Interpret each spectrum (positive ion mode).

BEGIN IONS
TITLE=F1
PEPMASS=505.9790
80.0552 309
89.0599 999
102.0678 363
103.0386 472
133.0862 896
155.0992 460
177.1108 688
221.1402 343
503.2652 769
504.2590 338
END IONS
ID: By mass alone: 103.0386 C4H7O3+, 89.0599 C4H9O2+. Commonly read as 89.0599 (polyethylene glycol unit), though other structures fit. RT 3.9 min.

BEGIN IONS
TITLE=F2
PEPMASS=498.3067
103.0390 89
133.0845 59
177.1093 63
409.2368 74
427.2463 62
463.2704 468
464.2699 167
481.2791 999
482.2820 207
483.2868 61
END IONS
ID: Best ion formula, uncertain: C26H44NO8+. RT 4.0 min.
Assigned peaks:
m/z 103.0390 C4H7O3+
m/z 409.2368 C26H33O4+
m/z 427.2463 C26H35O5+
m/z 463.2704 C26H39O7+
m/z 481.2791 C26H41O8+

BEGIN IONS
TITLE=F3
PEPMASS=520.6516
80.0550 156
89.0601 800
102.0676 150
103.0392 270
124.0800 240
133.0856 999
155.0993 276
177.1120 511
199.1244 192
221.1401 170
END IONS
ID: By mass alone: 103.0392 C4H7O3+, 89.0601 C4H9O2+. Commonly read as 89.0601 (polyethylene glycol unit), though other structures fit. RT 3.9 min.

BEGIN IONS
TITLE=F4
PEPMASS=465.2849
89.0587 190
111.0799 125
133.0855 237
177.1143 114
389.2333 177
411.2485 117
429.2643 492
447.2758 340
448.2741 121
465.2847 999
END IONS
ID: Best ion formula, uncertain: C26H41O7+. RT 3.9 min.
Assigned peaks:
m/z 111.0799 C7H11O+
m/z 389.2333 C23H33O5+
m/z 429.2643 C26H37O5+
m/z 447.2758 C26H39O6+
m/z 465.2847 precursor

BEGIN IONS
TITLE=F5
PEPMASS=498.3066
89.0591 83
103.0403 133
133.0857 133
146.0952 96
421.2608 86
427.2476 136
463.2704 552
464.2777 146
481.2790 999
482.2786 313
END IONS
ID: Best ion formula, uncertain: C26H44NO8+. RT 3.9 min.
Assigned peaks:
m/z 89.0591 C4H9O2+
m/z 427.2476 C26H35O5+
m/z 463.2704 C26H39O7+
m/z 464.2777 C26H40O7+•
m/z 481.2790 C26H41O8+

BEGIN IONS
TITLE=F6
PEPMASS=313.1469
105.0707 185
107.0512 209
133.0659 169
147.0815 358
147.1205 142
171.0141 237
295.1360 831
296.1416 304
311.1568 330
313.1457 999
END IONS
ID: Mass differences fit H2O to 295.1360. By mass alone: 105.0707 C8H9+. RT 4.0 min.

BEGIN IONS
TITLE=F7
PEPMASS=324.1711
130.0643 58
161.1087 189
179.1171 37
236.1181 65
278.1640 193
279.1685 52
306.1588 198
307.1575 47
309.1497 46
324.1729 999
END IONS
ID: Mass differences fit H2O to 306.1588, CH2O2 to 278.1640. By mass alone: 130.0643 C9H8N+. Commonly read as 130.0643 (indole methylene), though other structures fit. RT 4.2 min.

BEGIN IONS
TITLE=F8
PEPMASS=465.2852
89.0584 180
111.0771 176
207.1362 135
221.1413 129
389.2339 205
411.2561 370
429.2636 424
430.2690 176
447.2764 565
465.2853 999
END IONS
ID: Ion formula C26H41O7+; adduct and structure open. RT 3.9 min.

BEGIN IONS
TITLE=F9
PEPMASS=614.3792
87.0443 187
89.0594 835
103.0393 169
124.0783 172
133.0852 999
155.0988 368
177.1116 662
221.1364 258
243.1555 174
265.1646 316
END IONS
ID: By mass alone: 103.0393 C4H7O3+, 89.0594 C4H9O2+, 87.0443 C4H7O2+. Commonly read as 89.0594 (polyethylene glycol unit), though other structures fit. RT 4.1 min.

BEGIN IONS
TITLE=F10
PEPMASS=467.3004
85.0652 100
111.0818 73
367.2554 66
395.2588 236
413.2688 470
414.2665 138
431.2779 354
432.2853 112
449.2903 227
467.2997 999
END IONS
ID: Likely formula C26H42O7 ([M+H]+, ion C26H43O7+). RT 4.0 min.
Assigned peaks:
m/z 85.0652 C5H9O+
m/z 395.2588 C26H35O3+
m/z 413.2688 C26H37O4+
m/z 431.2779 C26H39O5+
m/z 432.2853 C26H40O5+•
m/z 449.2903 C26H41O6+
m/z 467.2997 precursor

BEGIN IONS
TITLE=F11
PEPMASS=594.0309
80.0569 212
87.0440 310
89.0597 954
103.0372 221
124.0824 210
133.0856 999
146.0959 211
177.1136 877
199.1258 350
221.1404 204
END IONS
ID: By mass alone: 146.0959 C10H12N+, 89.0597 C4H9O2+, 87.0440 C4H7O2+. Commonly read as 89.0597 (polyethylene glycol unit), though other structures fit. RT 4.0 min.

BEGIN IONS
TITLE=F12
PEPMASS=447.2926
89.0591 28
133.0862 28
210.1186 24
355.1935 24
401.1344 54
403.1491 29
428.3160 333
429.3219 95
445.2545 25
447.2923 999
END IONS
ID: Best ion formula, uncertain: C21H44NaO8+. Another ion of the same compound would help confirm this. RT 4.2 min.

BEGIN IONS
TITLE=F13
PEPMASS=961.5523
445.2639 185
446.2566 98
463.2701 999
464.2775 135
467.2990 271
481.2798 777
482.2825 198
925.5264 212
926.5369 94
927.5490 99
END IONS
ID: Best ion formula, uncertain: C52H81O16+. RT 4.0 min.
Assigned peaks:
m/z 445.2639 C19H41O11+
m/z 463.2701 C26H39O7+
m/z 464.2775 C26H40O7+•
m/z 467.2990 C26H43O7+
m/z 481.2798 C26H41O8+
m/z 925.5264 C52H77O14+

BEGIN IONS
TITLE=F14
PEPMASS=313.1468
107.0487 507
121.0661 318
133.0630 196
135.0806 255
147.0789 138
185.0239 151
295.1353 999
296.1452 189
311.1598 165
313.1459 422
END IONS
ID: Mass differences fit H2O to 295.1353. By mass alone: 135.0806 C9H11O+. RT 4.0 min.

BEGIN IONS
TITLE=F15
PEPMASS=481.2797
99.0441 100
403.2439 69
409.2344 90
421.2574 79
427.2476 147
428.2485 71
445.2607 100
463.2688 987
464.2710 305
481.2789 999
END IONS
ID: Likely formula C26H40O8 ([M+H]+, ion C26H41O8+). RT 3.9 min.
Assigned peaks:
m/z 99.0441 C5H7O2+
m/z 409.2344 C26H33O4+
m/z 421.2574 C24H37O6+
m/z 427.2476 C26H35O5+
m/z 463.2688 C26H39O7+
m/z 481.2789 precursor

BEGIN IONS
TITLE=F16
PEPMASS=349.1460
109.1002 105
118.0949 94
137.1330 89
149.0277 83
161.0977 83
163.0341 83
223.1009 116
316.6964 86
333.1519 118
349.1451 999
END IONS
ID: Best ion formula, uncertain: C17H26NaO4S+. Another ion of the same compound would help confirm this. RT 4.2 min.

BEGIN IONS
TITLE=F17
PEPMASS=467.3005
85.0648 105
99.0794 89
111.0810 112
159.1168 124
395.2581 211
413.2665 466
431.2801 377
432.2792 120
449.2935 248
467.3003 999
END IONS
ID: Likely formula C26H42O7 ([M+H]+, ion C26H43O7+). RT 4.0 min.
Assigned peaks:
m/z 85.0648 C5H9O+
m/z 99.0794 C6H11O+
m/z 111.0810 C7H11O+
m/z 159.1168 C12H15+
m/z 395.2581 C26H35O3+
m/z 413.2665 C26H37O4+
m/z 431.2801 C26H39O5+
m/z 467.3003 precursor

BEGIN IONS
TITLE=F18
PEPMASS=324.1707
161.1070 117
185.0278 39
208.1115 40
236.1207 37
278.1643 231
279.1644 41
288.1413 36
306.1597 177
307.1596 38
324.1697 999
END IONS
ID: Likely formula C19H21N3O2 ([M+H]+, ion C19H22N3O2+). RT 4.2 min.
Assigned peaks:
m/z 161.1070 C10H13N2+
m/z 208.1115 C15H14N+
m/z 278.1643 C18H20N3+
m/z 306.1597 C19H20N3O+
m/z 324.1697 precursor

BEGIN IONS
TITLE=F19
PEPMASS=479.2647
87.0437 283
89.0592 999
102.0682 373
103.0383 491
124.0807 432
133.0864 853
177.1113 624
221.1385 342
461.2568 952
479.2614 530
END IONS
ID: Best ion formula, uncertain: C26H39O8+. RT 3.9 min.
Assigned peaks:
m/z 87.0437 C4H7O2+
m/z 89.0592 C4H9O2+
m/z 103.0383 C4H7O3+
m/z 177.1113 C8H17O4+
m/z 221.1385 C10H21O5+
m/z 479.2614 precursor

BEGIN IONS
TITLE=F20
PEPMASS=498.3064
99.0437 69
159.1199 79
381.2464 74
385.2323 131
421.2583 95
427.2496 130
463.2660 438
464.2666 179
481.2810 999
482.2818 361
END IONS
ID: Best ion formula, uncertain: C26H44NO8+. A better scan would help confirm this. RT 4.0 min.
Assigned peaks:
m/z 99.0437 C5H7O2+
m/z 381.2464 C18H37O8+
m/z 421.2583 C24H37O6+
m/z 427.2496 C26H35O5+
m/z 463.2660 C26H39O7+
m/z 481.2810 C26H41O8+

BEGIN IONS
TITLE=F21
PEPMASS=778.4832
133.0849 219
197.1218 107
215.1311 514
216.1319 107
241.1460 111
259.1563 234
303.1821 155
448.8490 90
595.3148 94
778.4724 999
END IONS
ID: Best ion formula, uncertain: C35H72NO17+. A better scan would help confirm this. RT 4.1 min.
Assigned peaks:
m/z 215.1311 C14H17NO+•
m/z 241.1460 C16H19NO+•
m/z 259.1563 C16H21NO2+•
m/z 303.1821 C18H25NO3+•
m/z 595.3148 C24H51O16+
m/z 778.4724 precursor

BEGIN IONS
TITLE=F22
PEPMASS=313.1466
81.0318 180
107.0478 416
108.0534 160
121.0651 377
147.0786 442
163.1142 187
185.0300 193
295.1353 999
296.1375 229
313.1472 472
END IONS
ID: Mass differences fit H2O to 295.1353. By mass alone: 121.0651 C8H9O+. RT 4.0 min.

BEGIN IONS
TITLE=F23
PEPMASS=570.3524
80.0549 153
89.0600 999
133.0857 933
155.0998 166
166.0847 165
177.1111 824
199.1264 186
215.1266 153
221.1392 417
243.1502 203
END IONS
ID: By mass alone: 89.0600 C4H9O2+. Commonly read as 89.0600 (polyethylene glycol unit), though other structures fit. RT 4.0 min.

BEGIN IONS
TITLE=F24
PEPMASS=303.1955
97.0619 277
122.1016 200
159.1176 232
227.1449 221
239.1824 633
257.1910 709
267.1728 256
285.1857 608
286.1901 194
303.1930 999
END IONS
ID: Best ion formula, uncertain: C19H27O3+. RT 3.9 min.

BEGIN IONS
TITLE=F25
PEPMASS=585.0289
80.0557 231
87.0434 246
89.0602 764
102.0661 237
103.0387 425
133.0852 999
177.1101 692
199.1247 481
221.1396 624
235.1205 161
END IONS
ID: By mass alone: 103.0387 C4H7O3+, 89.0602 C4H9O2+, 87.0434 C4H7O2+. Commonly read as 89.0602 (polyethylene glycol unit), though other structures fit. RT 4.0 min.

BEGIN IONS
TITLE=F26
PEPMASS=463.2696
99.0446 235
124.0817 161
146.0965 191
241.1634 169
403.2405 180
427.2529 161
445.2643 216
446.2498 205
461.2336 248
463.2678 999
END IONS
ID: Ion formula C26H39O7+; adduct and structure open. RT 3.9 min.

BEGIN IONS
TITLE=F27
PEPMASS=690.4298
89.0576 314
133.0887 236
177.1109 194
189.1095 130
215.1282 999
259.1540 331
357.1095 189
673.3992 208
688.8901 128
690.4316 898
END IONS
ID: Mass differences fit NH3 to 673.3992. RT 4.1 min.

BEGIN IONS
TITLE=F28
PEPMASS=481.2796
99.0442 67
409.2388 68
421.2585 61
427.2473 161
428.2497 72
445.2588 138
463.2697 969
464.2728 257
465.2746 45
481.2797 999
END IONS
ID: Likely formula C26H40O8 ([M+H]+, ion C26H41O8+). RT 4.0 min.
Assigned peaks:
m/z 99.0442 C5H7O2+
m/z 409.2388 C26H33O4+
m/z 421.2585 C24H37O6+
m/z 427.2473 C26H35O5+
m/z 445.2588 C26H37O6+
m/z 463.2697 C26H39O7+
m/z 481.2797 precursor

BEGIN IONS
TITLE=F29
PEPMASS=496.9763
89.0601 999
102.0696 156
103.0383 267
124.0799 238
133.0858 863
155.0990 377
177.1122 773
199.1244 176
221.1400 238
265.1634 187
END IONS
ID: By mass alone: 103.0383 C4H7O3+, 89.0601 C4H9O2+. Commonly read as 89.0601 (polyethylene glycol unit), though other structures fit. RT 3.9 min.

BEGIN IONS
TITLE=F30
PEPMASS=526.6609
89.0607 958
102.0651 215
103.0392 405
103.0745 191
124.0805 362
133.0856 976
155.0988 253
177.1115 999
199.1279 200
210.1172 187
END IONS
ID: By mass alone: 103.0392 C4H7O3+, 102.0651 C3H8N3O+. RT 3.9 min.

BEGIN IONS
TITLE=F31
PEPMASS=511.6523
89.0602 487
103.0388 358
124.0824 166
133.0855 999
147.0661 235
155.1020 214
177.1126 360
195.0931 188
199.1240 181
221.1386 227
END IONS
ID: By mass alone: 103.0388 C4H7O3+, 89.0602 C4H9O2+. Commonly read as 89.0602 (polyethylene glycol unit), though other structures fit. RT 3.9 min.

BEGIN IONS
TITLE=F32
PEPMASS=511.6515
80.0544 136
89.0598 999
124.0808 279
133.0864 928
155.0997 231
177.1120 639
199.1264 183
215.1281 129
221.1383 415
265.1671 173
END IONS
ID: By mass alone: 89.0598 C4H9O2+. Commonly read as 89.0598 (polyethylene glycol unit), though other structures fit. RT 3.9 min.

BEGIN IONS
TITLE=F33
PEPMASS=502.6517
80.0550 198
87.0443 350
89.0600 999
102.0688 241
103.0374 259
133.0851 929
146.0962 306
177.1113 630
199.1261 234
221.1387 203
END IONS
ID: By mass alone: 146.0962 C10H12N+, 89.0600 C4H9O2+, 87.0443 C4H7O2+. Commonly read as 89.0600 (polyethylene glycol unit), though other structures fit. RT 3.9 min.

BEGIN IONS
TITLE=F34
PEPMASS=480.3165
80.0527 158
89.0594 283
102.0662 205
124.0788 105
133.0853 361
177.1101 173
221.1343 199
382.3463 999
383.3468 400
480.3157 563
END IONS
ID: Best ion formula, uncertain: C27H46NO4S+. A better scan would help confirm this. RT 4.1 min.
Assigned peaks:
m/z 221.1343 C14H21S+
m/z 382.3463 C27H44N+
m/z 480.3157 precursor

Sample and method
Organism: Homo sapiens
Acquired on: maXis impact HD
Preparation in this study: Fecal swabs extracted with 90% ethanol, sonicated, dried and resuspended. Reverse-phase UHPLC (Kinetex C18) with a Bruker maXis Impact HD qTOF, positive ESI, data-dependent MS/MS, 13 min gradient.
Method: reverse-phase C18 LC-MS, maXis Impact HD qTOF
Extract: 90% ethanol-water
Material: stool (fecal swab)
Project: American Gut Phase 1 - Metabolomics
